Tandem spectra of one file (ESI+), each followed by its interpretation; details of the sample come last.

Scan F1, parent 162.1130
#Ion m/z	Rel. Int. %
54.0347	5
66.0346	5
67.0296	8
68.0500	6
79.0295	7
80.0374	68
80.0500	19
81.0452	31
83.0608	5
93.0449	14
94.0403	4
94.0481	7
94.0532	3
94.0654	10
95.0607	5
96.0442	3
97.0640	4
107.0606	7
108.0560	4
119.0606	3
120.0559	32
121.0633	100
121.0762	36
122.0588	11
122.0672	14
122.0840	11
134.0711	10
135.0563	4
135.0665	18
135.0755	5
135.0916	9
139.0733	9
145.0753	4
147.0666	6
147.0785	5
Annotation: The ion is C7H16NO3+. This scan alone may not settle the call. Some main peaks are unassigned, so the spectrum may be mixed. RT 12.0 min.

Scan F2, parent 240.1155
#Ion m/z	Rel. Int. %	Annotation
55.0550	49	C4H7+ (C9H12ClNO lost)
57.0707	20	C4H9+ (C9H10ClNO lost)
58.0659	23	C3H8N+ (C10H11ClO lost)
59.0577	11
60.0451	46	C2H6NO+ (C11H13Cl lost)
69.0704	100	C5H9+ (C8H10ClNO lost)
83.0859	43	C6H11+ (C7H8ClNO lost)
86.0966	11	C5H12N+ (C8H7ClO lost)
97.1016	43	C7H13+ (C6H6ClNO lost)
100.1125	12	C6H14N+ (C7H5ClO lost)
110.0712	13
111.1171	27	C8H15+ (C5H4ClNO lost)
119.0605	16
125.1330	13	C9H17+ (C4H2ClNO lost)
182.8898	11
198.2214	98
218.0244	11
Annotation: Likely formula C13H18ClNO ([M+H]+, ion C13H19ClNO+). This scan alone may not settle the call. Estimated probability 0.73. RT 12.1 min.

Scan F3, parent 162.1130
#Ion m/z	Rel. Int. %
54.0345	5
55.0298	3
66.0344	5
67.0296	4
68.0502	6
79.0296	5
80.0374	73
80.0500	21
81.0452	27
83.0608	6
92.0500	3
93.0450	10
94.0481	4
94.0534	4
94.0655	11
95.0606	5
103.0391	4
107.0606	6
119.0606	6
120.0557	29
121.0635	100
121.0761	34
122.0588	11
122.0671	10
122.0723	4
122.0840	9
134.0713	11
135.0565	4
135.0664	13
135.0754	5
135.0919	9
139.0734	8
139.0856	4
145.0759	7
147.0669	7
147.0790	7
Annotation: The ion is C7H16NO3+. This scan alone may not settle the call. Some main peaks are unassigned, so the spectrum may be mixed. RT 12.0 min.

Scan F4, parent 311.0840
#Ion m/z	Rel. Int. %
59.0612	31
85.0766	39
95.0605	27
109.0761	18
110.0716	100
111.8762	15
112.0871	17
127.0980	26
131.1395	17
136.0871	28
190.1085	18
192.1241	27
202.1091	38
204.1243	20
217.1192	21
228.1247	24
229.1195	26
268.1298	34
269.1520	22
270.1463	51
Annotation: Low-mass fragments fit 109.0761 C6H9N2+, 95.0605 C5H7N2+, 85.0766 C4H9N2+, 59.0612 C2H7N2+. No confident formula. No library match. RT 12.0 min.

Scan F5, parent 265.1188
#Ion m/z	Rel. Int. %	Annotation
52.9606	32
59.0609	53	C2H7N2+
73.0160	39
91.0546	40	C7H7+ (C6H10N2O4 lost)
110.0716	42
128.9533	100
136.1125	48	C9H14N+ (C4H3NO4 lost)
192.8517	37
234.7845	42
Annotation: Ion formula probably C13H17N2O4+. This scan alone may not settle the call. Estimated probability 0.85. RT 12.1 min.

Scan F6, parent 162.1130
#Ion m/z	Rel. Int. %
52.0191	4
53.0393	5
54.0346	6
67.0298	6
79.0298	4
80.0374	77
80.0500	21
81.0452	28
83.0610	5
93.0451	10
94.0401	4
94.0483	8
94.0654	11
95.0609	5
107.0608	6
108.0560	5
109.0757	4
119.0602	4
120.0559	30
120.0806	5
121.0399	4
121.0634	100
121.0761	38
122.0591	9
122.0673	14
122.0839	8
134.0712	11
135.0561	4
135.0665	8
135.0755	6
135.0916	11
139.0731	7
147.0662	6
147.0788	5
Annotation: The ion is C7H16NO3+. This scan alone may not settle the call. Some main peaks are unassigned, so the spectrum may be mixed. RT 12.0 min.

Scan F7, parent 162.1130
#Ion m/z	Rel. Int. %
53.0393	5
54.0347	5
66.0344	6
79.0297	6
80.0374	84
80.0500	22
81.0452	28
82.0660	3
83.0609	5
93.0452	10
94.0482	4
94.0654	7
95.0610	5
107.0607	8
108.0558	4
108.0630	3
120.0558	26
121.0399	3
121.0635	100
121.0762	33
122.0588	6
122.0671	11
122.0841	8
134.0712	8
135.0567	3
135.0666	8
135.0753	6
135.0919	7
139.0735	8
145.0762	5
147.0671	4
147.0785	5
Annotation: The ion is C7H16NO3+. This scan alone may not settle the call. Some main peaks are unassigned, so the spectrum may be mixed. RT 12.0 min.

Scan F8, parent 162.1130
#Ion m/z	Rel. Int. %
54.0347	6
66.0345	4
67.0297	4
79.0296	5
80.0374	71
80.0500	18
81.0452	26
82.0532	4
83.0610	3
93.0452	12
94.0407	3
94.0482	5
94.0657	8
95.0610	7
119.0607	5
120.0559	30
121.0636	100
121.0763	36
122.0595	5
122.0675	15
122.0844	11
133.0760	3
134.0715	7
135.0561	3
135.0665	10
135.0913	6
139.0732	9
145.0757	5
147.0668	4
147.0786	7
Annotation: The ion is C7H16NO3+. This scan alone may not settle the call. Some main peaks are unassigned, so the spectrum may be mixed. RT 11.9 min.

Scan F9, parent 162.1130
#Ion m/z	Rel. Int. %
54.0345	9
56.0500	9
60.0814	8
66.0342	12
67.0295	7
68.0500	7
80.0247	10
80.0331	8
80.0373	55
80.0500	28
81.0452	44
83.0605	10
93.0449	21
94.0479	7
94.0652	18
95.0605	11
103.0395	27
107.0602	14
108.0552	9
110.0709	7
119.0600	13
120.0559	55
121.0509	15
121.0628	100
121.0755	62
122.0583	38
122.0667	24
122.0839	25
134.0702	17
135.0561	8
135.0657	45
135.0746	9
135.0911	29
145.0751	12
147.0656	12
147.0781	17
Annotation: The ion is C7H16NO3+. This scan alone may not settle the call. Some main peaks are unassigned, so the spectrum may be mixed. RT 12.0 min.

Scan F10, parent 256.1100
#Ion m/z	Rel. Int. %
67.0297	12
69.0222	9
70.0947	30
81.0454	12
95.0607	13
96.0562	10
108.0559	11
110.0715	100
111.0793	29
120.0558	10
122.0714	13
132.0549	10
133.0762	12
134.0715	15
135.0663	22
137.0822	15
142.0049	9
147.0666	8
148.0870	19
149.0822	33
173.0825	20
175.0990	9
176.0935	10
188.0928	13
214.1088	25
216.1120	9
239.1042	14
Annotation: Reads as inorganic or metal-containing ion. This scan alone may not settle the call. Estimated probability 0.78. RT 12.0 min.

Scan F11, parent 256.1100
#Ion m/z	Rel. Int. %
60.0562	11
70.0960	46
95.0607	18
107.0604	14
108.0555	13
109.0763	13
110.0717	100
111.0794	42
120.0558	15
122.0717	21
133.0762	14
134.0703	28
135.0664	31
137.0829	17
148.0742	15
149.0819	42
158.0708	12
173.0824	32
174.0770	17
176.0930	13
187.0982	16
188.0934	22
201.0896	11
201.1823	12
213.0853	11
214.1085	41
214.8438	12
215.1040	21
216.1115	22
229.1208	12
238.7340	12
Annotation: Reads as magnesium adduct ion (MgC18H16+). Estimated probability 0.51. RT 12.0 min.

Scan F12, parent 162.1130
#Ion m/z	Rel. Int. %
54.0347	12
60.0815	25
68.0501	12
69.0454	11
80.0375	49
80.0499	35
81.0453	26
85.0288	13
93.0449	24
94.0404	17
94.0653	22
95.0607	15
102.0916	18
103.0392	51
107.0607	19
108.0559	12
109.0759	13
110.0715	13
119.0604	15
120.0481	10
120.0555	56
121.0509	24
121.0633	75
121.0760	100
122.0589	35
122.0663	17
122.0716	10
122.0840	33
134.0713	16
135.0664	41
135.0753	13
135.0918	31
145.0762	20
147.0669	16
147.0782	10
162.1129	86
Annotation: The ion is C7H16NO3+. RT 12.0 min.

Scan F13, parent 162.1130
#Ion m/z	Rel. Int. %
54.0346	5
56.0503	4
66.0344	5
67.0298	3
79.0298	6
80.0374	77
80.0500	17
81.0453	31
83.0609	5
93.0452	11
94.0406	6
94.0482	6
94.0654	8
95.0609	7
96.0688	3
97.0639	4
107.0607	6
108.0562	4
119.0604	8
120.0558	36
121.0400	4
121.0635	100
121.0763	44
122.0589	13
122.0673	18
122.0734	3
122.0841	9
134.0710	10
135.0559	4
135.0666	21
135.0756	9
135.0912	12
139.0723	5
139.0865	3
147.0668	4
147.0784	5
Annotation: The ion is C7H16NO3+. This scan alone may not settle the call. Some main peaks are unassigned, so the spectrum may be mixed. RT 12.0 min.

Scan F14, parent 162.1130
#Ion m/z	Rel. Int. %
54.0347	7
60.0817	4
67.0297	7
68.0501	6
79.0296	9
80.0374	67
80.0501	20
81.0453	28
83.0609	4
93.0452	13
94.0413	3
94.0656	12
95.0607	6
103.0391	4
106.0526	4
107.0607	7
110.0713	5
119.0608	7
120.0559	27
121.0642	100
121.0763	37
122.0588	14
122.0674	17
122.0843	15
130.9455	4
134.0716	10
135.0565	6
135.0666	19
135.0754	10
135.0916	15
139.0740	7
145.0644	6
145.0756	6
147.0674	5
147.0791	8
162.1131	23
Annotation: The ion is C7H16NO3+. This scan alone may not settle the call. Some main peaks are unassigned, so the spectrum may be mixed. RT 12.0 min.

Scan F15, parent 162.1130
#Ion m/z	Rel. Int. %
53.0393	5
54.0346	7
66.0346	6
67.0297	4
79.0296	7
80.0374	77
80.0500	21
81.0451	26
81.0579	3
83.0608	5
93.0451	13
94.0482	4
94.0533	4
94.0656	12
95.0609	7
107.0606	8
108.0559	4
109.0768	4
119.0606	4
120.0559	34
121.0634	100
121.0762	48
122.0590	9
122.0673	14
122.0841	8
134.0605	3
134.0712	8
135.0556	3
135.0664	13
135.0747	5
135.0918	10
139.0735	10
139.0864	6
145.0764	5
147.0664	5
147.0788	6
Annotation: The ion is C7H16NO3+. This scan alone may not settle the call. Some main peaks are unassigned, so the spectrum may be mixed. RT 12.0 min.

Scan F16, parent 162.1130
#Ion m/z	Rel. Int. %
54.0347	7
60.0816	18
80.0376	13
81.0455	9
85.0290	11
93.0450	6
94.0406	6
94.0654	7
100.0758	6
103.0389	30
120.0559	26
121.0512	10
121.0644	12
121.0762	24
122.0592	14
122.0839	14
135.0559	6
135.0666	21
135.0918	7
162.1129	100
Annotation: The ion is C7H16NO3+. RT 12.0 min.

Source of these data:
Source given for the study: chemicals
MS platform: Q Exactive Plus
Sample: material: cyclobenzaprine; dose: 0.00005 uM; setting: Metal surface; time: 10080 min
Dataset: Swabbing Project Massive Documents data
MassIVE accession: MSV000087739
